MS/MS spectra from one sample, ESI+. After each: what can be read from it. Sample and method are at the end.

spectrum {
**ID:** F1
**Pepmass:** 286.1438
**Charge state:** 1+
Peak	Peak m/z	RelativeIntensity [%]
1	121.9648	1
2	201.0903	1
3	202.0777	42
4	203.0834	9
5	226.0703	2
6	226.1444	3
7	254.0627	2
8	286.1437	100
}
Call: Best ion formula, uncertain: C17H20NO3+. Estimated probability 0.59. Retention time: 95 s.

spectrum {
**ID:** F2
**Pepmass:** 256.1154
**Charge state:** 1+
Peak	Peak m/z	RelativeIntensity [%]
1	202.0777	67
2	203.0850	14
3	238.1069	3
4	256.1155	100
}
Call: Best ion formula, uncertain: C10H19NNaO5+. This ion alone may not settle the call. Retention time: 94 s.

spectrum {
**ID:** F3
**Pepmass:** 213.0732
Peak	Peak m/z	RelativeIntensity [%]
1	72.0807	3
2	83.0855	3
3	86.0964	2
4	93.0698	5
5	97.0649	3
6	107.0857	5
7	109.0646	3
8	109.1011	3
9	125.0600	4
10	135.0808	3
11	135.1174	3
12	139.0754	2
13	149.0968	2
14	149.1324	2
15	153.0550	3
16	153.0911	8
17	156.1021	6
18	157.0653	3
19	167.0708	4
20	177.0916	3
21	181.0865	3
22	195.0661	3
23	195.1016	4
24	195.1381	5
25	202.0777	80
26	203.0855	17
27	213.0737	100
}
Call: Best ion formula, uncertain: C8H14NaO5+. This spectrum alone may not be enough to confirm it. Retention time: 98 s.

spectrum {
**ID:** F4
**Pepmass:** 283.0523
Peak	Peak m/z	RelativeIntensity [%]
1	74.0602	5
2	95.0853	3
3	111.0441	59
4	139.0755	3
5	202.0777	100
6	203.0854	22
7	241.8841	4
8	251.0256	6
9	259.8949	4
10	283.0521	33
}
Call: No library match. Candidate ion formulas, none certain: C17H12ClO2+, score 0.85. Assuming C17H12ClO2+: fragment formulas: 251.0256 C16H8ClO+, 111.0441 C6H7O2+. Retention time: 84 s.

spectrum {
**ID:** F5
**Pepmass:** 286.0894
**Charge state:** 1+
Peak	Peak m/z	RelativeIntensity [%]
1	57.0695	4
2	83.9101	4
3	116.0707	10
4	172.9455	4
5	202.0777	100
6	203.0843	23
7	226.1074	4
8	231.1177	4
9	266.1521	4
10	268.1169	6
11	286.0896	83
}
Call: Best ion formula, uncertain: C10H17NNaO7+. This ion alone may not settle the call. Retention time: 99 s.

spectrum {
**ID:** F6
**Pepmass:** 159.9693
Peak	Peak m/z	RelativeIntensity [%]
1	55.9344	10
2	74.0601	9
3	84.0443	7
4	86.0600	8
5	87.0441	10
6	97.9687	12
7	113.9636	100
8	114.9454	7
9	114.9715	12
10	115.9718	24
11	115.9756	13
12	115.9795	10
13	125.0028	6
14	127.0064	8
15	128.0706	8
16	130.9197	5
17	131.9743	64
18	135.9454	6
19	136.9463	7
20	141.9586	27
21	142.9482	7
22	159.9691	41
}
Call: Reads as inorganic or metal-containing ion. Estimated probability 0.65. Retention time: 90 s.

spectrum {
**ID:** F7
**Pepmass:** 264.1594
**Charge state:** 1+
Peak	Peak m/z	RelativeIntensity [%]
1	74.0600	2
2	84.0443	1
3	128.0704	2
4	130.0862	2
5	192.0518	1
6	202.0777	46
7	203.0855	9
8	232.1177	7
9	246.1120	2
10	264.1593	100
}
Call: Best ion formula, uncertain: C15H22NO3+. This spectrum alone may not be enough to confirm it. Retention time: 90 s.

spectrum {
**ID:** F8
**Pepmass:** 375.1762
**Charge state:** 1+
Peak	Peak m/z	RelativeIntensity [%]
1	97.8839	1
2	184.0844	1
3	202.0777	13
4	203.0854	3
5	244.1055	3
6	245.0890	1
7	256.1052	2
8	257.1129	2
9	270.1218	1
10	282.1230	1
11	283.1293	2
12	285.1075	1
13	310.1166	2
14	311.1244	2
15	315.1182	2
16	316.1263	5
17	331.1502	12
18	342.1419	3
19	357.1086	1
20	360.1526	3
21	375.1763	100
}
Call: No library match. Candidate ion formulas, none certain: C16H27N2O8+, score 0.60. If right, neutral C16H26N2O8, [M+H]+. Assuming C16H27N2O8+: main product ions: 331.1502 C14H23N2O7+, 315.1182 C13H19N2O7+, 311.1244 C14H19N2O6+, 285.1075 C12H17N2O6+, 283.1293 C13H19N2O5+, 257.1129 C11H17N2O5+. Retention time: 93 s.

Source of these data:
Listed for the study as a whole: Synechococcus, environmental samples
Instrument: Orbitrap Exploris 480
Preparation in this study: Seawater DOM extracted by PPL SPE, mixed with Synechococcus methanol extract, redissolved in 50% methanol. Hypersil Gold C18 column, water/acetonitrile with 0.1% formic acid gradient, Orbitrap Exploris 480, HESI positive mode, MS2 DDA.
Sample: method: Pos mode, MS2, Orbitrap Exploris 480, C18; material: marine DOM extract only
Title: DOM Interlab Ring Trial LCMS - Lab 26
Repository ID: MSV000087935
